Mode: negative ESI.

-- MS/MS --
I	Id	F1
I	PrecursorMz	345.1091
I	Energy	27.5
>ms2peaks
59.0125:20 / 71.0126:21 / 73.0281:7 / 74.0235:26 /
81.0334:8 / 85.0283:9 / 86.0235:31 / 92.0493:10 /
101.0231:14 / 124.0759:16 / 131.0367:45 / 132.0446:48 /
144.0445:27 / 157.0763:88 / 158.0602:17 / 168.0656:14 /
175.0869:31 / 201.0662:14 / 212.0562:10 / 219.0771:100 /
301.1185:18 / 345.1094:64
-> Tentative composition C17H17N2O6-.
Peak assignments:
  124.0759 C7H10NO-
  132.0446 C8H6NO-
  157.0763 C10H9N2-
  158.0602 C10H8NO-
  175.0869 C10H11N2O-
  201.0662 C11H9N2O2-
  212.0562 C9H10NO5-
  219.0771 C11H11N2O3-
  345.1094 C17H17N2O6- precursor

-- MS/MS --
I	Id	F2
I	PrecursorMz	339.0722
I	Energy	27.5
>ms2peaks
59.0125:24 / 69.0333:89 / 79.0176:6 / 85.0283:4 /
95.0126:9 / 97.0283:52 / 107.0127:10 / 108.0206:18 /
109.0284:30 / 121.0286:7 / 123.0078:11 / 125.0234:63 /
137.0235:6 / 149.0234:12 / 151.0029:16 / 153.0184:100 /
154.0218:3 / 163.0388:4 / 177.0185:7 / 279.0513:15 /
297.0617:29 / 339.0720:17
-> Mass differences fit C2H2O to 297.0617, C2H4O2 to 279.0513. Small ions: 108.0206 C4H2N3O-.

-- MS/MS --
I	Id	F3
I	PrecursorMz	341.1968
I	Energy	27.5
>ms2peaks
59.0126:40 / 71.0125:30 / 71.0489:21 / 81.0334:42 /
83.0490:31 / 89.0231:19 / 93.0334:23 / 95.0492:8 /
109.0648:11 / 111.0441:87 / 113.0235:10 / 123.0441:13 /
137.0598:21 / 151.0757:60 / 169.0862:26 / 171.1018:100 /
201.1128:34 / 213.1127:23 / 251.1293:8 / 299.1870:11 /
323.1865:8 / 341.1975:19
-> Tentative composition C18H29O6-. The call may need more than this one scan.

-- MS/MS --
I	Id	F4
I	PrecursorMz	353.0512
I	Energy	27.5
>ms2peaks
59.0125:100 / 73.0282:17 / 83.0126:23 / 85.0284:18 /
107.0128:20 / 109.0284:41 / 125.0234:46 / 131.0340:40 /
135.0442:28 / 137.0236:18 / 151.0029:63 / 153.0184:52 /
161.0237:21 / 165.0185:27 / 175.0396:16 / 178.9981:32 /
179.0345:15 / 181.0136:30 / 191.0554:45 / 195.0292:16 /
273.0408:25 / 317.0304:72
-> Mass differences fit 2 H2O to 317.0304. Tentative formulas, best first: C9H14N4O9P-, score 0.10.

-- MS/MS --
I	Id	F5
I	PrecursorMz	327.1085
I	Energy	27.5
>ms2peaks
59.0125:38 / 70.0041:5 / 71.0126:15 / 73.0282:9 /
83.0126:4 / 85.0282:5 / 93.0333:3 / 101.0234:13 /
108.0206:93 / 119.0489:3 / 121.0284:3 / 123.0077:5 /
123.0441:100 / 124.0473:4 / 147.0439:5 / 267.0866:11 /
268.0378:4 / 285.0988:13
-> Ion formula C15H19O8-; adduct and structure open.

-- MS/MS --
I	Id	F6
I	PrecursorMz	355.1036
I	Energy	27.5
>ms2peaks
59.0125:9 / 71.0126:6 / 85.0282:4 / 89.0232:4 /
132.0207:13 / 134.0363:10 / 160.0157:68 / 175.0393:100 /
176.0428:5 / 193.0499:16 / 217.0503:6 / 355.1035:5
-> Tentative composition C16H19O9-. The call may need more than this one scan.
Peak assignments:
  175.0393 C10H7O3-
  193.0499 C10H9O4-
  217.0503 C12H9O4-
  355.1035 C16H19O9- precursor

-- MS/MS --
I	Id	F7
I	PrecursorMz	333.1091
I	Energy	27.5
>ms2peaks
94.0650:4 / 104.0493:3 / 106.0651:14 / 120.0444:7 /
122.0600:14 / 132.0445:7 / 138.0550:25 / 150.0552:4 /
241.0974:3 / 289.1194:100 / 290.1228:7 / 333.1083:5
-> Mass differences fit CO2 to 289.1194. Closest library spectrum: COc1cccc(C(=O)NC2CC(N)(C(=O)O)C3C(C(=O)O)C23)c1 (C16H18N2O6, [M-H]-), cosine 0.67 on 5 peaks; too weak to name it.

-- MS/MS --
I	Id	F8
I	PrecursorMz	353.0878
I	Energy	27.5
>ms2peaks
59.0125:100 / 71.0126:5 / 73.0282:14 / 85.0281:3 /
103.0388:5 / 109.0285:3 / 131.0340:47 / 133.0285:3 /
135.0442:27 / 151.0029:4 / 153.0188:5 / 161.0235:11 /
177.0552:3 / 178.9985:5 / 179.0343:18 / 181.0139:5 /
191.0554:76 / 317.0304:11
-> Likely formula C16H18O9 ([M-H]-, ion C16H17O9-).

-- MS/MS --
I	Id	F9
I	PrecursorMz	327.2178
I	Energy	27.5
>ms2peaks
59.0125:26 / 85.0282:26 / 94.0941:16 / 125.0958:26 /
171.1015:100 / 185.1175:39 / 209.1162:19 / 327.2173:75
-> Likely formula C18H32O5 ([M-H]-, ion C18H31O5-).

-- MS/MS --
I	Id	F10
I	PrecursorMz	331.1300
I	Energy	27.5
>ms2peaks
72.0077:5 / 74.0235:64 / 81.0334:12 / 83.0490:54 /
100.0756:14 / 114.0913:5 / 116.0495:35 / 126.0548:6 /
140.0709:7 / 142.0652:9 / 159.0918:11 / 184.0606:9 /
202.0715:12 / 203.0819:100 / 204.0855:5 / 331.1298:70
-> Ion formula C17H19N2O5-; adduct and structure open.

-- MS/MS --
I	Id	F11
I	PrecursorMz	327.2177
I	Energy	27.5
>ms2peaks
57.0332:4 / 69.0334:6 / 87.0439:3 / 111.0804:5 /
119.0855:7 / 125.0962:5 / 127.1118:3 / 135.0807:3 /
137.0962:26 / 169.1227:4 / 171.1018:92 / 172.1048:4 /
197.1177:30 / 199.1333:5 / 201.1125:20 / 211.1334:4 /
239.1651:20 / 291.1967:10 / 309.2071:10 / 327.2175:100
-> Mass differences fit H2O to 309.2071, 2 H2O to 291.1967.

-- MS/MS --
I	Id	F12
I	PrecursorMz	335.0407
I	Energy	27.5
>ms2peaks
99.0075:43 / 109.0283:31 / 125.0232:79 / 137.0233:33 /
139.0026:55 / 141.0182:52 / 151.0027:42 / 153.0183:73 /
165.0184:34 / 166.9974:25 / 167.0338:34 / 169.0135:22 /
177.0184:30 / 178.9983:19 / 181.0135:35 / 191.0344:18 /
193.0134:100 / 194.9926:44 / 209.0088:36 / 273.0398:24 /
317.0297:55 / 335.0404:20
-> Likely formula C15H12O9 ([M-H]-, ion C15H11O9-).

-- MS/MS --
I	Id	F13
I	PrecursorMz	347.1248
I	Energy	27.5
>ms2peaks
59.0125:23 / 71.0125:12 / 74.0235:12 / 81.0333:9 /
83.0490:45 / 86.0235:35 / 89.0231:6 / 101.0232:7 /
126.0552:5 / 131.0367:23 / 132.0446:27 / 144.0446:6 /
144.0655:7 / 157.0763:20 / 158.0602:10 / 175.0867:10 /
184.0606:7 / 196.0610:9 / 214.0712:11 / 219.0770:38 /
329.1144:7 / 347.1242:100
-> Mass differences fit H2O to 329.1144, C8H13NO5 to 144.0446.

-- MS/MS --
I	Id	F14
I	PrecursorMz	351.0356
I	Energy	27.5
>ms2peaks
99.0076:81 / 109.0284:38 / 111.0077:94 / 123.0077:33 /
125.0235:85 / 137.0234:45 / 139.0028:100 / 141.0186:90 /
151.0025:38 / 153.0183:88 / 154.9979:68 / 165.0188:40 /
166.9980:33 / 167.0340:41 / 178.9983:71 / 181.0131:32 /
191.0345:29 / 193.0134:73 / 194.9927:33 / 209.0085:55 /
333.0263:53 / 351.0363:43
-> Mass differences fit H2O to 333.0263.

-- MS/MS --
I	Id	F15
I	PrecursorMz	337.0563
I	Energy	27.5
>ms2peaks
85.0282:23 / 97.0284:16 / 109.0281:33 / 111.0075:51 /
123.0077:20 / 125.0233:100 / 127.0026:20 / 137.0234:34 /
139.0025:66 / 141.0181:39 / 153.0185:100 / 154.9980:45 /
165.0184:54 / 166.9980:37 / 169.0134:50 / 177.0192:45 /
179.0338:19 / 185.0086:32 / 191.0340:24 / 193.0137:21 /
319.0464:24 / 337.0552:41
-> Ion formula C15H13O9-; adduct and structure open.

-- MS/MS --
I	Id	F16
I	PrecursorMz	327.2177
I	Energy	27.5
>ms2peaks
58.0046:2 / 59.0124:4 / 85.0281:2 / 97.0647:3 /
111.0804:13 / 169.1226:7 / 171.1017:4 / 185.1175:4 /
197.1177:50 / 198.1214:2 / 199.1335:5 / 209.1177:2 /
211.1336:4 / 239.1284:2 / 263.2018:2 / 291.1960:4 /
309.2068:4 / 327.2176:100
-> Likely formula C18H32O5 ([M-H]-, ion C18H31O5-). Class: Fatty Acyls.
Peak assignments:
  169.1226 C10H17O2-
  185.1175 C10H17O3-
  197.1177 C11H17O3-
  199.1335 C11H19O3-
  209.1177 C12H17O3-
  211.1336 C12H19O3-
  239.1284 C13H19O4- (loss of C5H12O)
  291.1960 C18H27O3- (loss of 2 H2O)
  309.2068 C18H29O4- (loss of H2O)
  327.2176 C18H31O5- precursor

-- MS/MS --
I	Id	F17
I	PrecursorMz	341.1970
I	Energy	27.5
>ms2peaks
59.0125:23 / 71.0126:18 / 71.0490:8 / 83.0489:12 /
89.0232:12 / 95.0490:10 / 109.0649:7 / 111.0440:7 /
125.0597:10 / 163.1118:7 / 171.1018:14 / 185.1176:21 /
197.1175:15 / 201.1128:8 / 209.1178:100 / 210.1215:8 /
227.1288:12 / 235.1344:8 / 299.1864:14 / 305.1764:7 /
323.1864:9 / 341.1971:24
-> Mass differences fit C2H2O to 299.1864. Tentative formulas, best first: C18H29O6-, score 0.85. Top candidate: [M-H]- of C18H30O6. Assuming C18H29O6-: fragments: 323.1864 C18H27O5-, 305.1764 C18H25O4-, 299.1864 C16H27O5-, 235.1344 C14H19O3-, 227.1288 C12H19O4-, 209.1178 C12H17O3-, 201.1128 C10H17O4-, 197.1175 C11H17O3-, 185.1176 C10H17O3-, 171.1018 C9H15O3-.

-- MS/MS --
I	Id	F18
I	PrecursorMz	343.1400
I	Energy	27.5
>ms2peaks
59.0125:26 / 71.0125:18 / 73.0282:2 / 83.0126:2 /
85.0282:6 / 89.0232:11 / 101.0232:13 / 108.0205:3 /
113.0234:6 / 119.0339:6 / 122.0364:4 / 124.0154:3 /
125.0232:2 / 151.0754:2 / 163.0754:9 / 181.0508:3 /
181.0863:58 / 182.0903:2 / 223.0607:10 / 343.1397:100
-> Mass differences fit C6H10O5 to 181.0863. Small ions: 122.0364 C5H4N3O-, 108.0205 C4H2N3O-.

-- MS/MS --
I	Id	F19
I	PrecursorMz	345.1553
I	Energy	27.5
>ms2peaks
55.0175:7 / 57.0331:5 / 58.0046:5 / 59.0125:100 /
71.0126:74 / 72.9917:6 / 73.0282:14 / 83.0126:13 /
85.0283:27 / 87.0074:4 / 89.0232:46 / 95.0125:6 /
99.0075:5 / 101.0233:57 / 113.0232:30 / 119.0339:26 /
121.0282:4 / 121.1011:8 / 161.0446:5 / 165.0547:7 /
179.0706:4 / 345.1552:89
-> Tentative composition C16H25O8-. The call may need more than this one scan.

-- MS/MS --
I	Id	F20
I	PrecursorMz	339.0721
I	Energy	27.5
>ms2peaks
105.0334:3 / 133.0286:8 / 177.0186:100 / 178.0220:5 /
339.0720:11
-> [M-H]- of C15H16O9; a weak lead is Esculin, O=c1ccc2cc(OC3OC(CO)C(O)C(O)C3O)c(O)cc2o1 or something close to it. Class: Coumarins and derivatives.
Peak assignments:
  133.0286 C8H5O2-
  177.0186 C9H5O4-
  339.0720 C15H15O9- precursor
Chance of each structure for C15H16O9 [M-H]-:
  Esculin, O=c1ccc2cc(OC3OC(CO)C(O)C(O)C3O)c(O)cc2o1 52%
  Cichoriin, O=c1ccc2cc(O)c(OC3OC(CO)C(O)C(O)C3O)cc2o1 6%
  Daphnin, O=c1ccc2ccc(OC3OC(CO)C(O)C(O)C3O)c(O)c2o1 4%
  none of these 38%

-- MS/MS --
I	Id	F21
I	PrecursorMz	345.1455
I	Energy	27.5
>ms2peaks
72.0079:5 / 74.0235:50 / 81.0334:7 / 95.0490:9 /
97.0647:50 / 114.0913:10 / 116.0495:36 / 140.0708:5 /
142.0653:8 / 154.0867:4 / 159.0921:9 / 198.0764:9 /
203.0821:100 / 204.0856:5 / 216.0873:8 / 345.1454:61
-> Likely formula C18H22N2O5 ([M-H]-, ion C18H21N2O5-).

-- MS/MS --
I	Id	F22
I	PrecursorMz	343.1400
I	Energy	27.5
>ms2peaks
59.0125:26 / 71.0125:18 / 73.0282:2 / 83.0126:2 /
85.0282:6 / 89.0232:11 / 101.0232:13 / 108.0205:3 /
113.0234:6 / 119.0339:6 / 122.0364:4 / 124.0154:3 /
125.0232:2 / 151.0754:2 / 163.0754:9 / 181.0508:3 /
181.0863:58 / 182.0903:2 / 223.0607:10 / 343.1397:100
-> Mass differences fit C6H10O5 to 181.0863. Small ions: 122.0364 C5H4N3O-, 108.0205 C4H2N3O-.

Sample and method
Study organism: Indigofera bungeana
Mass spectrometer: Q Exactive
Dataset: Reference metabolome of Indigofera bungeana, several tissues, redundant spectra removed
